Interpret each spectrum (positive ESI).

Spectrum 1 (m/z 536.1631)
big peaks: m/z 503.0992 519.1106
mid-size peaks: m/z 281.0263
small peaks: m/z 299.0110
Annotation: Likely siloxane background ion. This scan alone may not settle the call. Observed at 55.5 min.

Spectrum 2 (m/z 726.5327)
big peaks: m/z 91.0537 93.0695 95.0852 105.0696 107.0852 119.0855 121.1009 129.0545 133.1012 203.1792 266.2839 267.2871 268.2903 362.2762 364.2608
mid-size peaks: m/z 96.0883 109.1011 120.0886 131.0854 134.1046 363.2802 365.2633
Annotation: Ion formula probably C41H75NO7P+. What was isolated is the M+2 isotope of that ion. Observed at 55.4 min.

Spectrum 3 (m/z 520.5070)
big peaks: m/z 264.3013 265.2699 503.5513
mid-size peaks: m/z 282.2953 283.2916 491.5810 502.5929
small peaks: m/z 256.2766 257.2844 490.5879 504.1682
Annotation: Composition C34H66NO2+; not identified further. This scan alone may not settle the call. Much of the strong signal is not assigned to this ion. Observed at 56.0 min.

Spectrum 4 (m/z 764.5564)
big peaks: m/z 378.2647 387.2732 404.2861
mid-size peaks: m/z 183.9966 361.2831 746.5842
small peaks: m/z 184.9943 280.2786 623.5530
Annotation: Composition C44H79NO7P+; not identified further. Likely class: Glycerophospholipids. This scan alone may not settle the call. Observed at 57.2 min.
Peaks: m/z 623.5530 C39H76O3P+; m/z 378.2647 C22H36NO4+

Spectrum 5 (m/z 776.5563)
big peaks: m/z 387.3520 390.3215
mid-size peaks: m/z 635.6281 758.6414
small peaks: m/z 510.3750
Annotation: Ion formula probably C45H79NO7P+. This scan alone may not settle the call. Observed at 56.1 min.

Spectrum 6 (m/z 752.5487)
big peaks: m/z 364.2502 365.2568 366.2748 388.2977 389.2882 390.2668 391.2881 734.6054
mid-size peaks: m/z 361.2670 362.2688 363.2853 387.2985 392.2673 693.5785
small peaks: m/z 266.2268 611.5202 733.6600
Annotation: Ion formula probably C43H77NO7P+. Likely class: Glycerophospholipids. What was isolated is the M+2 isotope of that ion. Observed at 55.7 min.

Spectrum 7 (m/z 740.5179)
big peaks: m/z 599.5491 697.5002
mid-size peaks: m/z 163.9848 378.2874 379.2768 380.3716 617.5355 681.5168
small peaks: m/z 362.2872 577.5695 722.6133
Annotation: Ion C39H76NNaO8P+, likely [M+Na]+ of C39H76NO8P; structure open. This scan alone may not settle the call. Observed at 56.4 min.
Peaks: m/z 681.5168 C38H75NaO6P+ loss of CHNO2; m/z 599.5491 C37H76O3P+

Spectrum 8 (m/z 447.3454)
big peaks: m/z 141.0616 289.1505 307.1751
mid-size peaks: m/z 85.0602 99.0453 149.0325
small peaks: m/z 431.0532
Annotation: Ion formula probably C28H47O4+. Much of the strong signal is not assigned to this ion. Observed at 57.0 min.

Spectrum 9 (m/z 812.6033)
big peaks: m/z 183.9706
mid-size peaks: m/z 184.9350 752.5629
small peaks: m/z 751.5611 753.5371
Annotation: Ion formula probably C46H85NO8P+. What was isolated is the M+2 isotope of that ion. Observed at 56.5 min.

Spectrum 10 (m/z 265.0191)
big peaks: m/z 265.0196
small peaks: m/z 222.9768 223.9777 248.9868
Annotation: Likely inorganic or metal-containing ion. Observed at 55.7 min.

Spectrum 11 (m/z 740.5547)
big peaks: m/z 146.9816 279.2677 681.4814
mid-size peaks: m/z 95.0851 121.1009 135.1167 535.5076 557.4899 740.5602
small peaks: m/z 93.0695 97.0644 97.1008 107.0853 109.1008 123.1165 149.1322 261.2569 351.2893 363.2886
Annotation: Ion C40H80NNaO7P+, likely [M+Na]+ of C40H80NO7P; structure open. Observed at 57.4 min.
Peaks: m/z 740.5602 C40H80NNaO7P+ precursor; m/z 681.4814 C37H71NaO7P+ loss of C3H9N; m/z 535.5076 C35H67O3+; m/z 279.2677 C19H35O+; m/z 146.9816 C2H5NaO4P+; m/z 135.1167 C10H15+; m/z 121.1009 C9H13+; m/z 109.1008 C8H13+; m/z 97.0644 C6H9O+; m/z 95.0851 C7H11+

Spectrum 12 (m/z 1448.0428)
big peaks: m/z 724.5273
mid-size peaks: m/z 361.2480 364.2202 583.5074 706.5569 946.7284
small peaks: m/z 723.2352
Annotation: Ion formula probably C82H149N2O14P2+. Another ion of the same compound would help confirm this. Much of the strong signal is not assigned to this ion. Observed at 55.4 min.

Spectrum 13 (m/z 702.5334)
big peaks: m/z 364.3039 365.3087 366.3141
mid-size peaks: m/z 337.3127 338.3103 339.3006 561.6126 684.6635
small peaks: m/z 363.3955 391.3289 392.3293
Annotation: Candidate ion formulas, none certain: C39H78NO5P2+ (68% of fragment height). Observed at 56.0 min.

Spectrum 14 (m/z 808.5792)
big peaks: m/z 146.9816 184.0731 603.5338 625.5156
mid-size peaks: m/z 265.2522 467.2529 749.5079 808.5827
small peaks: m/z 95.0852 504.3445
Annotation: A weak lead: PC 36:2, C44H84NO8P, [M+Na]+. This scan alone may not settle the call. Observed at 56.1 min.
Peaks: m/z 808.5827 C44H84NNaO8P+ precursor; m/z 749.5079 C41H75NaO8P+ loss of C3H9N; m/z 603.5338 C39H71O4+; m/z 467.2529 C23H41NaO6P+; m/z 265.2522 C18H33O+; m/z 146.9816 C2H5NaO4P+

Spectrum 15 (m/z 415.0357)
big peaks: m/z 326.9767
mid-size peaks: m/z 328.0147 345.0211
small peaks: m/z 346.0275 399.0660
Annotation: Likely inorganic or metal-containing ion. This scan alone may not settle the call. Observed at 55.6 min.

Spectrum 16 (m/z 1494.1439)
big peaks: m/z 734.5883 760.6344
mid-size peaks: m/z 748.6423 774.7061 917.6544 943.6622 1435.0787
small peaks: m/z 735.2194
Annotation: Ion formula probably C80H164N2NaO16P2+. Another ion of the same compound would help confirm this. Much of the strong signal is not assigned to this ion. Observed at 55.4 min.

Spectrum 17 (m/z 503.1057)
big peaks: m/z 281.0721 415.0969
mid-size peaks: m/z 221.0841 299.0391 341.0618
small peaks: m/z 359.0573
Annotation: Likely siloxane background ion. This scan alone may not settle the call. Observed at 55.7 min.

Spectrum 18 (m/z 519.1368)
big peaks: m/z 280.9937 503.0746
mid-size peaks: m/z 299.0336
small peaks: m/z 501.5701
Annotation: Likely siloxane background ion. This scan alone may not settle the call. Observed at 55.7 min.

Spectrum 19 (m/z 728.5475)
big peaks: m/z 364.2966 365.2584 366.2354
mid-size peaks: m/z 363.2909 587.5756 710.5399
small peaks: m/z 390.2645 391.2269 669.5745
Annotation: Candidate ion formulas, none certain: C41H78NO7S+ (91% of fragment height). Observed at 56.8 min.

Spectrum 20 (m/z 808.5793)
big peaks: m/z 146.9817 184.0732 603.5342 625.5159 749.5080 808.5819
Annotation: Ion formula probably C44H84NNaO8P+. Likely class: Glycerophospholipids. Observed at 57.1 min.
Peaks: m/z 808.5819 C44H84NNaO8P+ precursor; m/z 749.5080 C41H75NaO8P+ loss of C3H9N; m/z 603.5342 C39H71O4+; m/z 146.9817 C2H5NaO4P+

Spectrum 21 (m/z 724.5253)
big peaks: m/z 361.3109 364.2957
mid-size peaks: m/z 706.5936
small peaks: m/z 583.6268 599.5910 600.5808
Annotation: Ion formula probably C41H75NO7P+. This scan alone may not settle the call. Observed at 56.0 min.
Peaks: m/z 364.2957 C19H43NO3P+; m/z 361.3109 C24H41O2+

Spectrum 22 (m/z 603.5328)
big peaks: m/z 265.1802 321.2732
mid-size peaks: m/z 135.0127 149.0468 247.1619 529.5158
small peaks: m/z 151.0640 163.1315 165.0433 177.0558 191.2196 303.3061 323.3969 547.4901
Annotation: Ion formula probably C39H71O4+. Observed at 56.5 min.
Peaks: m/z 265.1802 C16H25O3+

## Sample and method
Sample origin: Homo sapiens
Instrument: LTQ Orbitrap Velos
Method: lipidomics, positive mode
Time: 0 hours
Treatment: MERS-CoV delta35 mutant infection
Material: Calu-3 2B4 cells
Title: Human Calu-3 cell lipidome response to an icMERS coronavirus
Keywords: omics, lipidomics, MERS-CoV, CoronaMassKB
